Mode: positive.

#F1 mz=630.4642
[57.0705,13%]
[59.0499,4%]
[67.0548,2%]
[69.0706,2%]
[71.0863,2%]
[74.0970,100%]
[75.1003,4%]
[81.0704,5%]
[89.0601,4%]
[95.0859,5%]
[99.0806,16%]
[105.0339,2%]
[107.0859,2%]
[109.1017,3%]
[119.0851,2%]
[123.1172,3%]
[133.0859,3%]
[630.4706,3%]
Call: Small ions: 99.0806 C6H11O+, 81.0704 C6H9+, 74.0970 C4H12N+. No confident formula. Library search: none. RT = 668 s

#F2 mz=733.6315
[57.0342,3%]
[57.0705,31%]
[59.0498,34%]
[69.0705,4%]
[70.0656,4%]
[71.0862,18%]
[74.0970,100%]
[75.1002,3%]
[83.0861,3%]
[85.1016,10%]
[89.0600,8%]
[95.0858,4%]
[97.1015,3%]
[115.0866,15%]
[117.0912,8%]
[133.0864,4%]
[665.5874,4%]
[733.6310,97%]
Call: Small ions: 117.0912 C6H13O2+, 115.0866 C5H11N2O+, 89.0600 C4H9O2+, 85.1016 C6H13+, 74.0970 C4H12N+. No confident formula. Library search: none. RT = 669 s

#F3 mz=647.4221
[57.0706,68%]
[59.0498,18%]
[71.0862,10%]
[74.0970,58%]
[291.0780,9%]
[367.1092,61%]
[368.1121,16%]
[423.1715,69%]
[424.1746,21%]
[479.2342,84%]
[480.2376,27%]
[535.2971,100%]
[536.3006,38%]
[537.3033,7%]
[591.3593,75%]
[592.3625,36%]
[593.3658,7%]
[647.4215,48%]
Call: Precursor loses C4H8 to 591.3593. Small ions: 74.0970 C4H12N+. No confident formula. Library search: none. RT = 670 s

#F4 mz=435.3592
[57.0705,22%] (C4H9+)
[69.0704,2%]
[71.0862,18%] (C5H11+)
[74.0970,54%]
[75.1001,2%]
[81.0701,2%]
[83.0857,2%]
[89.0602,27%]
[95.0857,4%]
[98.9845,100%] (H4O4P+)
[109.1013,3%]
[123.1165,2%]
[133.0860,15%]
[140.0095,1%]
[239.1484,5%]
[324.2304,2%]
[349.2706,2%]
[380.2932,2%]
Call: [M+H]+ of C24H51O4P; best candidate, uncertain: Tris(2-ethylhexyl)phosphate, CCCCC(CC)COP(=O)(OCC(CC)CCCC)OCC(CC)CCCC. Class: Organic phosphoric acids and derivatives. RT = 676 s.
Possible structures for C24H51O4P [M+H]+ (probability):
- Tris(2-ethylhexyl)phosphate, CCCCC(CC)COP(=O)(OCC(CC)CCCC)OCC(CC)CCCC, p=0.57
- didodecyl hydrogen phosphate, CCCCCCCCCCCCOP(=O)(O)OCCCCCCCCCCCC, p=0.11
- 2-ethylhexyl hexadecyl hydrogen phosphate, CCCCCCCCCCCCCCCCOP(=O)(O)OCC(CC)CCCC, p=0.07
- bis(2-ethyldecyl) hydrogen phosphate, CCCCCCCCC(CC)COP(=O)(O)OCC(CC)CCCCCCCC, p=0.05
- none of these, p=0.20

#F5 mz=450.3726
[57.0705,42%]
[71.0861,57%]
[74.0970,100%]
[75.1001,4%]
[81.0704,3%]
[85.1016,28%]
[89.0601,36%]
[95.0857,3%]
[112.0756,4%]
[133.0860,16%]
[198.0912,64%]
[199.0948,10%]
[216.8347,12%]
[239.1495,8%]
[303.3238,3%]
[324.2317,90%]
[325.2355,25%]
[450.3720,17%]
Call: Small ions: 89.0601 C4H9O2+, 85.1016 C6H13+, 74.0970 C4H12N+, 71.0861 C5H11+. No confident formula. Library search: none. RT = 676 s

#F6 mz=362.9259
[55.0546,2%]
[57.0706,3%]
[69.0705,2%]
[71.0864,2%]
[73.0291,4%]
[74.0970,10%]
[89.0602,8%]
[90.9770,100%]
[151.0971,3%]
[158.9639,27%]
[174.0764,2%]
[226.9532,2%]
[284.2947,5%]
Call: Likely salt cluster ion: C5H5O10Na6+. RT = 677 s

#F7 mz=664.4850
[57.0706,19%] (C4H9+)
[59.0498,4%]
[74.0970,100%]
[75.1003,4%]
[89.0602,4%]
[95.0859,3%]
[119.0858,4%] (C9H11+)
[136.0621,6%]
[227.2006,15%]
[311.2939,26%]
[367.1453,8%] (C22H24O3P+)
[423.2080,16%] (C26H32O3P+)
[424.2124,5%]
[479.2707,36%] (C30H40O3P+)
[480.2737,14%]
[535.3329,16%] (C34H48O3P+)
[536.3358,8%]
[591.3951,7%]
Call: Best ion formula, uncertain: C42H67NO3P+. RT = 678 s

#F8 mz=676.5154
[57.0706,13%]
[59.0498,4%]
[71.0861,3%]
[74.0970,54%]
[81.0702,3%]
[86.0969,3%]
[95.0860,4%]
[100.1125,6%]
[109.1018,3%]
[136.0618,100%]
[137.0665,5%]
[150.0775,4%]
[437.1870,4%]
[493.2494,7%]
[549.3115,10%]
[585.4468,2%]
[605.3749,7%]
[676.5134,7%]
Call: Small ions: 136.0618 C5H6N5+, 100.1125 C6H14N+, 74.0970 C4H12N+. No confident formula. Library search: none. RT = 680 s

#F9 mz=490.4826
[57.0705,15%] (C4H9+)
[69.0704,3%]
[71.0859,4%] (C5H11+)
[74.0970,100%]
[75.1002,5%]
[81.0702,3%]
[83.0859,3%]
[85.1014,3%]
[89.0600,4%]
[95.0855,4%]
[107.0851,2%]
[109.1012,2%]
[123.1167,2%]
[185.1544,2%]
[417.3192,6%]
[418.3179,3%]
[419.3344,19%]
[420.3360,5%]
Call: Best ion formula, uncertain: C29H64NO4+. Another ion of the same compound would help confirm this. RT = 682 s

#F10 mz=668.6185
[57.0706,52%] (C4H9+)
[59.0498,72%] (C3H7O+)
[60.0450,100%] (C2H6NO+)
[67.0548,15%] (C5H7+)
[69.0705,18%] (C5H9+)
[71.0861,42%] (C5H11+)
[74.0970,74%] (C4H12N+)
[81.0704,19%] (C6H9+)
[83.0861,13%] (C6H11+)
[85.1017,24%] (C6H13+)
[89.0602,13%]
[95.0859,19%] (C7H11+)
[97.1014,10%] (C7H13+)
[117.0911,17%] (C6H13O2+)
[262.2527,41%] (C18H32N+)
[280.2633,30%] (C18H34NO+)
[298.2738,12%] (C18H36NO2+)
[650.6072,16%] (C41H80NO4+ loss of H2O)
Call: C41H82NO5+; most likely C41H81NO5 as [M+H]+. No structure assigned. Class: Sphingolipids. RT = 684 s

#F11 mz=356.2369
[55.0549,2%] (C4H7+)
[57.0707,3%] (C4H9+)
[69.0704,3%] (C5H9+)
[71.0859,2%] (C5H11+)
[73.0288,3%]
[73.0474,3%]
[74.0970,7%] (C4H12N+)
[83.0860,2%] (C6H11+)
[91.0577,2%]
[95.0857,1%] (C7H11+)
[97.1016,2%] (C7H13+)
[243.1042,4%] (C18H13N+•)
[244.1105,3%]
[257.1198,13%] (C19H15N+•)
[258.1240,3%]
[286.0094,2%]
[303.3231,2%]
[356.2371,100%] (C26H30N+ precursor)
Call: C26H30N+; most likely C26H29N as [M+H]+. No structure assigned. RT = 685 s

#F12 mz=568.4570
[57.0706,25%] (C4H9+)
[62.0607,8%]
[74.0970,74%]
[81.0704,26%] (C6H9+)
[84.0812,14%]
[89.0602,81%]
[95.0859,8%] (C7H11+)
[102.0917,51%]
[123.1169,47%] (C9H15+)
[133.0859,40%]
[177.1119,11%]
[311.2942,59%] (C20H39O2+)
[312.2982,14%]
[368.3519,100%] (C23H46NO2+)
[369.3554,26%]
[401.2245,13%]
[457.2861,17%]
[513.3497,20%]
Call: Best ion formula, uncertain: C33H62NO6+. This scan alone may not settle the call. RT = 686 s

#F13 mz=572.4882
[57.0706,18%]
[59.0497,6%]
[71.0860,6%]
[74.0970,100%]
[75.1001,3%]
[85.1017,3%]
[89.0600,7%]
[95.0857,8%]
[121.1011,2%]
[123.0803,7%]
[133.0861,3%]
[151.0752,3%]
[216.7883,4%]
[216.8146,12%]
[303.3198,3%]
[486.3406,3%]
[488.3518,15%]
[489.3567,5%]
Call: Candidate ion formulas, none certain: C33H66NO6+ (score 0.71, explains 53%). Under C33H66NO6+: fragment formulas: 123.0803 C8H11O+, 95.0857 C7H11+, 71.0860 C5H11+, 59.0497 C3H7O+, 57.0706 C4H9+. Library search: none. RT = 686 s

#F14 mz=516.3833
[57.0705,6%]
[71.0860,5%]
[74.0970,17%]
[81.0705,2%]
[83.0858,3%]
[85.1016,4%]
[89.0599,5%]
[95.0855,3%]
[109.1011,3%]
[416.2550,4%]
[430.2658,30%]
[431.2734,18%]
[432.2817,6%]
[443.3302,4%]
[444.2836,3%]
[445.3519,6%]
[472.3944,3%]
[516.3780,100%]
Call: Small ions: 109.1011 C8H13+, 95.0855 C7H11+, 89.0599 C4H9O2+, 85.1016 C6H13+, 83.0858 C6H11+, 74.0970 C4H12N+, 71.0860 C5H11+. No confident formula. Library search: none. RT = 687 s

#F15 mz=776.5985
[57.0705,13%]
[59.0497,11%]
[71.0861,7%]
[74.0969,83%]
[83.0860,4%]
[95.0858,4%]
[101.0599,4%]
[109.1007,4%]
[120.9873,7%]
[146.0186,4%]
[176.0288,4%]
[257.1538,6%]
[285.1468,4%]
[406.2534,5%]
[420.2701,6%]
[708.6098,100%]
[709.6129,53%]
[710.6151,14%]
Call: Small ions: 74.0969 C4H12N+, 71.0861 C5H11+. No confident formula. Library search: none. RT = 688 s

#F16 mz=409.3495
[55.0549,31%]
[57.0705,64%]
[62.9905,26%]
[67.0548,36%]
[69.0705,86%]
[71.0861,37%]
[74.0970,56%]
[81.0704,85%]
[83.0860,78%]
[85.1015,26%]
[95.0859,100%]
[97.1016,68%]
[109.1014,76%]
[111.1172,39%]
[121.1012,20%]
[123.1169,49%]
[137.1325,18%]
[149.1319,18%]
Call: Small ions: 137.1325 C10H17+, 123.1169 C9H15+, 111.1172 C8H15+, 109.1014 C8H13+, 97.1016 C7H13+, 95.0859 C7H11+, 85.1015 C6H13+, 83.0860 C6H11+, 81.0704 C6H9+, 74.0970 C4H12N+, 69.0705 C5H9+. No confident formula. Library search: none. RT = 688 s

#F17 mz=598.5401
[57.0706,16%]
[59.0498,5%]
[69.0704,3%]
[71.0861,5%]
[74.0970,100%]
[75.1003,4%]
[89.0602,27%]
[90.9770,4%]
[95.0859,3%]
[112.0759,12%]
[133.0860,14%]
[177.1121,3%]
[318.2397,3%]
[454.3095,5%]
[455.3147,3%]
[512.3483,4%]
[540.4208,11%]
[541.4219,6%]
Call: Small ions: 112.0759 C6H10NO+, 89.0602 C4H9O2+, 74.0970 C4H12N+. No confident formula. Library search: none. RT = 693 s

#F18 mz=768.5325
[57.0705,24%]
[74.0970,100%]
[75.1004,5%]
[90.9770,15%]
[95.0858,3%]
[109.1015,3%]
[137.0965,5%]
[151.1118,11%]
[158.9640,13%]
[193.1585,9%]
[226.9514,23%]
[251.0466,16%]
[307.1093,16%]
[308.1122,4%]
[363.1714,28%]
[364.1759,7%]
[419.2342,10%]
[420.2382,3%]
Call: Small ions: 151.1118 C10H15O+, 74.0970 C4H12N+. No confident formula. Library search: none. RT = 693 s

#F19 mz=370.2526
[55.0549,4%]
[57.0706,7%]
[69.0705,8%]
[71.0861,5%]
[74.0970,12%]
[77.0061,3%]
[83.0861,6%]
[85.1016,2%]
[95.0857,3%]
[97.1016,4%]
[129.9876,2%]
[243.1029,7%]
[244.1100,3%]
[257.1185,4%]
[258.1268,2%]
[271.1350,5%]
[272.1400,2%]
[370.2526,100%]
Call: Small ions: 97.1016 C7H13+, 95.0857 C7H11+, 85.1016 C6H13+, 83.0861 C6H11+, 74.0970 C4H12N+, 71.0861 C5H11+. No confident formula. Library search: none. RT = 693 s

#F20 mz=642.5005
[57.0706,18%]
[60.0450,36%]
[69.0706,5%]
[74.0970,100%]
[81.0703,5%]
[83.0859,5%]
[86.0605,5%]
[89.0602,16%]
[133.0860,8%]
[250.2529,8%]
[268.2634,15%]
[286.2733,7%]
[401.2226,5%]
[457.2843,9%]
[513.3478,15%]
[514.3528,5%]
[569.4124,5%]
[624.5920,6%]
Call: Small ions: 89.0602 C4H9O2+, 86.0605 C4H8NO+, 81.0703 C6H9+, 74.0970 C4H12N+. No confident formula. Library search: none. RT = 695 s

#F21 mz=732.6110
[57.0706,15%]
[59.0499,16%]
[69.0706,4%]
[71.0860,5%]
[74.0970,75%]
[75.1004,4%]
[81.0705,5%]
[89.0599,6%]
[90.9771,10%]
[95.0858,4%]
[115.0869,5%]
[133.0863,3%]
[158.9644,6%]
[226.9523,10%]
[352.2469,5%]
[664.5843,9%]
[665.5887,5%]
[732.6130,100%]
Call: Small ions: 115.0869 C5H11N2O+, 95.0858 C7H11+, 89.0599 C4H9O2+, 74.0970 C4H12N+, 71.0860 C5H11+. No confident formula. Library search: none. RT = 696 s

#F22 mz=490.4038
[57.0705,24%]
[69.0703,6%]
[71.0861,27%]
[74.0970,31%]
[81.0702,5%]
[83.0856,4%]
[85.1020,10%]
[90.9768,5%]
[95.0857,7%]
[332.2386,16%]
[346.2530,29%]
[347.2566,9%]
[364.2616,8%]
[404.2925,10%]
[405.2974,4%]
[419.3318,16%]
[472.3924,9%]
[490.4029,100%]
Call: Small ions: 95.0857 C7H11+, 83.0856 C6H11+, 81.0702 C6H9+, 74.0970 C4H12N+, 69.0703 C5H9+. No confident formula. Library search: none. RT = 703 s

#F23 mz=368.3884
[55.0547,3%] (C4H7+)
[57.0706,12%] (C4H9+)
[69.0705,7%] (C5H9+)
[71.0860,4%] (C5H11+)
[74.0970,26%] (C4H12N+)
[81.0703,3%] (C6H9+)
[83.0861,5%] (C6H11+)
[85.1016,2%] (C6H13+)
[95.0859,3%] (C7H11+)
[97.1019,5%] (C7H13+)
[111.1172,2%] (C8H15+)
[130.1591,21%] (C8H20N+)
[256.2629,2%] (C16H34NO+)
[257.1194,2%]
[303.3297,3%]
[312.3258,11%] (C20H42NO+ loss of C4H8)
[313.3284,3%]
[368.3876,100%] (C24H50NO+ precursor)
Call: C24H50NO+; most likely C24H49NO as [M+H]+. No structure assigned. RT = 705 s

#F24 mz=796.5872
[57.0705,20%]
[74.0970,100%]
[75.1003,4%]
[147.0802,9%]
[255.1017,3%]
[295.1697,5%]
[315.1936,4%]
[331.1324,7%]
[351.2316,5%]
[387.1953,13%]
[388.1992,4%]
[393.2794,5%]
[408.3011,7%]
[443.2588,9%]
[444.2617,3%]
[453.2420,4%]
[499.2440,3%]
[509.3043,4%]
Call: Small ions: 147.0802 C10H11O+, 74.0970 C4H12N+. No confident formula. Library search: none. RT = 707 s

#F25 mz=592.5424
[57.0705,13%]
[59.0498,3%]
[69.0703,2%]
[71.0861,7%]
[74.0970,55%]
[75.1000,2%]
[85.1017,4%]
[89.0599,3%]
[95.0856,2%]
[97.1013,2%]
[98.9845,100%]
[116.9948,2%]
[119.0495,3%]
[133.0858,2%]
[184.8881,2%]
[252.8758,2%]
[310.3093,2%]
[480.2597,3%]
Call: Small ions: 74.0970 C4H12N+, 71.0861 C5H11+. No confident formula. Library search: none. RT = 710 s

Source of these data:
Source given for the study: environmental samples
Acquired on: Q Exactive HF
Preparation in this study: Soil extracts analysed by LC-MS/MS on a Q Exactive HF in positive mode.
Method: positive mode LC-MS/MS, Q Exactive HF
Material: forest soil
Setting: forest
Project: Tuebingen Forest Soil Meta-Metabolome
